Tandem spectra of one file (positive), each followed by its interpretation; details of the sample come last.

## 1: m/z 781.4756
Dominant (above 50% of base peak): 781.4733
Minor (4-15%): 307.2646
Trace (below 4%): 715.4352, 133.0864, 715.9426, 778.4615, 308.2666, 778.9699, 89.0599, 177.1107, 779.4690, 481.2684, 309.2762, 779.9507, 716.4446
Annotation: Ion formula probably C42H69O13+. This scan alone may not settle the call. tR 392 s.

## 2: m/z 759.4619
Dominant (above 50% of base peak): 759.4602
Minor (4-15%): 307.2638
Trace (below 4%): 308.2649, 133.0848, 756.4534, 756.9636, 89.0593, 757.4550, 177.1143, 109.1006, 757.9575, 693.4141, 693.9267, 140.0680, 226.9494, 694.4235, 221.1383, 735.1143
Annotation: Small ions: 109.1006 C8H13+, 89.0593 C4H9O2+. Often a marker: 89.0593 (polyethylene glycol unit); isomers are possible. No formula scored well. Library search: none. tR 392 s.

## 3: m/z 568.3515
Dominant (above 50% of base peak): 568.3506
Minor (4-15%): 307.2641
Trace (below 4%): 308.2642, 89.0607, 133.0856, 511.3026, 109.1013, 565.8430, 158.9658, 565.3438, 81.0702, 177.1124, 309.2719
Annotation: Small ions: 133.0856 C6H13O3+, 109.1013 C8H13+, 81.0702 C6H9+. Often a marker: 133.0856 (polyethylene glycol unit); isomers are possible. No formula scored well. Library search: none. tR 404 s.

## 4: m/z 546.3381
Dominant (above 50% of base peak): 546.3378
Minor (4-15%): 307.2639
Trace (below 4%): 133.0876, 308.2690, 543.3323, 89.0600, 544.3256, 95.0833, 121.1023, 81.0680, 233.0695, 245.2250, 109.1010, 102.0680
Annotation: Small ions: 109.1010 C8H13+, 89.0600 C4H9O2+. Often a marker: 89.0600 (polyethylene glycol unit); isomers are possible. No formula scored well. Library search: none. tR 405 s.

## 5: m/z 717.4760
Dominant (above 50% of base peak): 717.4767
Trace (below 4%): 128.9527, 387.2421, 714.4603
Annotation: Ion formula probably C44H66N2O4P+. This scan alone may not settle the call. tR 408 s.

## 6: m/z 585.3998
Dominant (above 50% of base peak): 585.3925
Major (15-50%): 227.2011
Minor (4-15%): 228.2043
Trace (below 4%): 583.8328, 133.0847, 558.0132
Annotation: Candidate ion formulas, none certain: C32H57O9+ 0.22. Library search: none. tR 411 s.

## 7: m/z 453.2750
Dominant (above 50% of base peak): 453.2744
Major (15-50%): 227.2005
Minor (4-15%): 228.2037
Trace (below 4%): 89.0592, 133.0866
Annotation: [M+H]+ of C27H36N2O4; best candidate, uncertain: Repaglinide, CCOc1cc(CC(=O)NC(CC(C)C)c2ccccc2N2CCCCC2)ccc1C(=O)O. This scan alone may not settle the call. Estimated probability 0.56. tR 414 s.
Ranked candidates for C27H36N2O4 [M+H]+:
- Repaglinide, CCOc1cc(CC(=O)NC(CC(C)C)c2ccccc2N2CCCCC2)ccc1C(=O)O (0.56)
- not listed (0.44)
Peak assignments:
- 227.2005 = C14H27O2+
- 453.2744 = precursor

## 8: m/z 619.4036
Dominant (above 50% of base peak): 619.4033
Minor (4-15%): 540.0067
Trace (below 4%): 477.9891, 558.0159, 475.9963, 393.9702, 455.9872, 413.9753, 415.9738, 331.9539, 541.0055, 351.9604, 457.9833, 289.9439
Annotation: Ion formula probably C30H60NaO11+. tR 419 s.

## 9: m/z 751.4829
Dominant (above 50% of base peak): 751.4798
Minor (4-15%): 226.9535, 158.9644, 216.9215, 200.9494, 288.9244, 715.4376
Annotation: Ion formula probably C36H72NaO14+. This scan alone may not settle the call. tR 422 s.

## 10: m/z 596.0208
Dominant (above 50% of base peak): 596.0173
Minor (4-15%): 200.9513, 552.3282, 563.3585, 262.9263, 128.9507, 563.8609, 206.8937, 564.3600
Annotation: Reads as inorganic or metal-containing ion. Estimated probability 0.65. tR 448 s.

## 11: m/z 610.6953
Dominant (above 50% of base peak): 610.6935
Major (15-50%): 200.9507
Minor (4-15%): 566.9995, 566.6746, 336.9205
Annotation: Reads as inorganic or metal-containing ion. Estimated probability 0.65. tR 448 s.

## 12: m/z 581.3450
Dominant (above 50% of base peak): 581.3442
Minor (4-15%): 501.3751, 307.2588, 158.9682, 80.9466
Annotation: Ion formula probably C33H50NaO7+. This scan alone may not settle the call. tR 450 s.

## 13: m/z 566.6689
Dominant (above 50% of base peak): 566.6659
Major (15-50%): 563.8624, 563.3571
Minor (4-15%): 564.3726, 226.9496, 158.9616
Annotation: Reads as inorganic or metal-containing ion. This scan alone may not settle the call. Estimated probability 0.78. tR 450 s.

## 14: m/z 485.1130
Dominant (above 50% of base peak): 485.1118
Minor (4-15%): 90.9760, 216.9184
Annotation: Ion formula probably C23H21F3N2NaO3S+. This ion alone may not settle the call. Estimated probability 0.86. tR 461 s.

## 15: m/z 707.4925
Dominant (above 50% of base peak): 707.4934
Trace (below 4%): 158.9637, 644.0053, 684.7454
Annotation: Ion formula probably C35H72NaO12+. This ion alone may not settle the call. tR 463 s.

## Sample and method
Source given for the study: Marine Sediment
Acquired on: impact
Method: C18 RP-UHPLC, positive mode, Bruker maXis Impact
Material: marine reef sediment
Extract: 50% methanol
Project: SEED Sediment Samples Dec 2018
